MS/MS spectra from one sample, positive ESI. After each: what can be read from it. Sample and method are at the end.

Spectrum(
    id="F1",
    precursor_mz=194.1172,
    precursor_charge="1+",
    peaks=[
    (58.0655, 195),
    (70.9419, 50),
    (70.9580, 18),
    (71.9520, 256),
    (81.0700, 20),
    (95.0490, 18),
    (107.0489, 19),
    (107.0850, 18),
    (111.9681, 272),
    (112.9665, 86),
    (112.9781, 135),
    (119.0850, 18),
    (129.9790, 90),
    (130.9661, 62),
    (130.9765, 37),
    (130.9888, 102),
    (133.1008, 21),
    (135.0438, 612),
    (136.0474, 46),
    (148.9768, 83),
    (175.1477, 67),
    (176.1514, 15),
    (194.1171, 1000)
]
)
Likely formula C11H16NO2 ([M]+, ion C11H16NO2+). Eluted at 6.4 min.

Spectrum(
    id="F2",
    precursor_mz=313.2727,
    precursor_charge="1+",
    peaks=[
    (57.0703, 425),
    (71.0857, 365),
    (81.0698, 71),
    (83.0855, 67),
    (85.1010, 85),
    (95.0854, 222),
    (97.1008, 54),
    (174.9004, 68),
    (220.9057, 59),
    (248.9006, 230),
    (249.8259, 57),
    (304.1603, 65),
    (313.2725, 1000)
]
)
Probably MG 16:0, C19H38O4, as [M+H-H2O]+. Eluted at 6.4 min.
Assigned peaks: 57.0703: C4H9+; 71.0857: C5H11+; 81.0698: C6H9+; 83.0855: C6H11+; 85.1010: C6H13+; 95.0854: C7H11+; 97.1008: C7H13+; 313.2725: C19H37O3+ (precursor)

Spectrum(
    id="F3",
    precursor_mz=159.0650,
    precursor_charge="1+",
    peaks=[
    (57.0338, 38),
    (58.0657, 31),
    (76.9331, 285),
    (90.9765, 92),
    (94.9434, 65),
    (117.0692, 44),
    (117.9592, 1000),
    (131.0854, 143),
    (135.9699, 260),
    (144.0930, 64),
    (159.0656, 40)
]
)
Reads as inorganic or metal-containing ion. A better scan would help confirm this. Eluted at 6.4 min.

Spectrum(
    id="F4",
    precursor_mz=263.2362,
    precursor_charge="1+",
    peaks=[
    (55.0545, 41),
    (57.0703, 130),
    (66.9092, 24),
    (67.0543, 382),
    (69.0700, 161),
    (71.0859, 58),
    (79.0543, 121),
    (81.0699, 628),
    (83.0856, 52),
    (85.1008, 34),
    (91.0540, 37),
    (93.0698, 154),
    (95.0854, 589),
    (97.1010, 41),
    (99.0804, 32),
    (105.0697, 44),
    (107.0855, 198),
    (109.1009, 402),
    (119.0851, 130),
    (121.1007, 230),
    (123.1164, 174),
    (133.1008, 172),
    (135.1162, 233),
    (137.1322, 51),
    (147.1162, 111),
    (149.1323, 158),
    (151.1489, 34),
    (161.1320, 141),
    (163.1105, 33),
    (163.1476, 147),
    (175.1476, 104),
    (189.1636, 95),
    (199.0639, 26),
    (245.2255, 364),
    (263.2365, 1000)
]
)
The ion is C18H31O+. Likely class: Fatty Acyls. Eluted at 6.4 min.
Assigned peaks: 55.0545: C4H7+; 57.0703: C4H9+; 67.0543: C5H7+; 69.0700: C5H9+; 71.0859: C5H11+; 79.0543: C6H7+; 81.0699: C6H9+; 83.0856: C6H11+; 85.1008: C6H13+; 91.0540: C7H7+; 93.0698: C7H9+; 95.0854: C7H11+; 97.1010: C7H13+; 99.0804: C6H11O+; 105.0697: C8H9+; 107.0855: C8H11+; 109.1009: C8H13+; 119.0851: C9H11+; 121.1007: C9H13+; 123.1164: C9H15+; 133.1008: C10H13+; 135.1162: C10H15+; 137.1322: C10H17+; 147.1162: C11H15+; 149.1323: C11H17+; 161.1320: C12H17+; 163.1105: C11H15O+; 163.1476: C12H19+; 175.1476: C13H19+ (loss of C5H12O); 189.1636: C14H21+ (loss of C4H10O); 245.2255: C18H29+ (loss of H2O); 263.2365: C18H31O+ (precursor)

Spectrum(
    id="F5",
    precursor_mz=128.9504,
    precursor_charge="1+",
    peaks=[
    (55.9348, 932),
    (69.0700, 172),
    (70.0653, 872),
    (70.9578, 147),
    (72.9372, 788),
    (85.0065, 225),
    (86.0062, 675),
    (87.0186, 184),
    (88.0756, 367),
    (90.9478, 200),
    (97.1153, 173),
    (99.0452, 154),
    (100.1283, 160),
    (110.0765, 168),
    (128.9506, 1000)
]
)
Reads as iron adduct ion (FeC2H3NO2+). A better scan would help confirm this. Eluted at 6.5 min.

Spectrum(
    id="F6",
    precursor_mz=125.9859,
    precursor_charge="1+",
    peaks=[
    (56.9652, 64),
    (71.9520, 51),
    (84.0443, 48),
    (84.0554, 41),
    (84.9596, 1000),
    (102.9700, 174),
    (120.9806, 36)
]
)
Reads as calcium adduct ion (CaC3H4NO2+). Eluted at 6.5 min.

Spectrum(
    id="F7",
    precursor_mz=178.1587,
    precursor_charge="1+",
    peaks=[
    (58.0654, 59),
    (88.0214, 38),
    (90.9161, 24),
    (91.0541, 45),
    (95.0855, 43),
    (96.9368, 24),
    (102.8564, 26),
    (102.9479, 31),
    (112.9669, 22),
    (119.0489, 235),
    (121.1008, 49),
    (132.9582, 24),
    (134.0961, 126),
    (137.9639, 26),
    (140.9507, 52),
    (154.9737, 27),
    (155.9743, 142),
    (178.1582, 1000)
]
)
Best ion formula, uncertain: C12H20N+. Eluted at 6.5 min.

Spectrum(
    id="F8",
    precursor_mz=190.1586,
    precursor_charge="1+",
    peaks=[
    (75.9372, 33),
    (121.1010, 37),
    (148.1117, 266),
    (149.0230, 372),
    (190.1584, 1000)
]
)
Best ion formula, uncertain: C13H20N+. Eluted at 6.5 min.

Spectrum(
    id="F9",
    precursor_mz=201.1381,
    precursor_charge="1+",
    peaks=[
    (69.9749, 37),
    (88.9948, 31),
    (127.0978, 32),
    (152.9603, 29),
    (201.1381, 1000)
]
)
The ion is C13H17N2+. A better scan would help confirm this. Eluted at 6.6 min.

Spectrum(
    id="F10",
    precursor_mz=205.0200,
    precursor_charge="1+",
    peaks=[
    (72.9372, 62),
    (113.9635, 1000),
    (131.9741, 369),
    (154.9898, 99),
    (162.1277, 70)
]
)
Reads as inorganic or metal-containing ion. Eluted at 6.6 min.

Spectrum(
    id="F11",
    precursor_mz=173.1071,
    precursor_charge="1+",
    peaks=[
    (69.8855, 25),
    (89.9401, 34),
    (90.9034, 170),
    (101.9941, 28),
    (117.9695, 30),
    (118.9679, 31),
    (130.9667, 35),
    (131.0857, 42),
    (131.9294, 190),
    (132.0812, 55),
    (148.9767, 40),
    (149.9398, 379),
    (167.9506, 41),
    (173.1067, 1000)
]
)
Reads as inorganic or metal-containing ion. Eluted at 6.7 min.

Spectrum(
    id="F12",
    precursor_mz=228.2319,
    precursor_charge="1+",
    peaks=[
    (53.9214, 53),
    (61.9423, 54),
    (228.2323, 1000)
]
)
The ion is C14H30NO+. A better scan would help confirm this. Eluted at 6.8 min.

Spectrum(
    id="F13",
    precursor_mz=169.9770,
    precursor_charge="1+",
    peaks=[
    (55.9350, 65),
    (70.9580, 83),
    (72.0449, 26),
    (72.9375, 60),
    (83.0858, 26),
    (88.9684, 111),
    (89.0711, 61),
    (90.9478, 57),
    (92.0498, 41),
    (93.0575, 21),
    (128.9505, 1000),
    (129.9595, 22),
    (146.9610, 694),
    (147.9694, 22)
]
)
Reads as inorganic or metal-containing ion. Eluted at 6.9 min.

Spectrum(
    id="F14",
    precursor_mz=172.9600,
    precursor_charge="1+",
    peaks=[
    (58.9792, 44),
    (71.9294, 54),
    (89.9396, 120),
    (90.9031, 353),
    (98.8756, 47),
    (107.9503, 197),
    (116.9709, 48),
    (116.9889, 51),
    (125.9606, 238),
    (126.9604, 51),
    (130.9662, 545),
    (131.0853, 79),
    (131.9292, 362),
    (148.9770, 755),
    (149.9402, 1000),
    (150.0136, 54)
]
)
Reads as inorganic or metal-containing ion. Eluted at 6.9 min.

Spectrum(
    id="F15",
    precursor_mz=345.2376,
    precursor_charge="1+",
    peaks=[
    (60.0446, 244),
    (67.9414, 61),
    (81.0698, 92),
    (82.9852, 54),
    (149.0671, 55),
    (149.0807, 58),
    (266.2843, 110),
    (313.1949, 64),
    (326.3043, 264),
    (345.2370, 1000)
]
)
Best ion formula, uncertain: C17H33N2O5+. A better scan would help confirm this. Eluted at 6.9 min.

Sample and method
Species: Rattus norvegicus
Instrument: Q Exactive
Study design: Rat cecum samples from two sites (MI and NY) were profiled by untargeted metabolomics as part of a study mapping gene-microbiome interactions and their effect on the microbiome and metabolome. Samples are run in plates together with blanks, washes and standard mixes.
Preparation in this study: Cecum content extracted in 50% methanol, diluted 10x, 5 uL injected; C18 reverse-phase UHPLC on Thermo Q Exactive, positive mode LC-MS/MS.
Sample: setting: site MI; material: cecum; extract: 50% MeOH; method: C18 reverse phase, positive mode, Q Exactive
Data set: CMI - SEED - Cecum Metabolomics
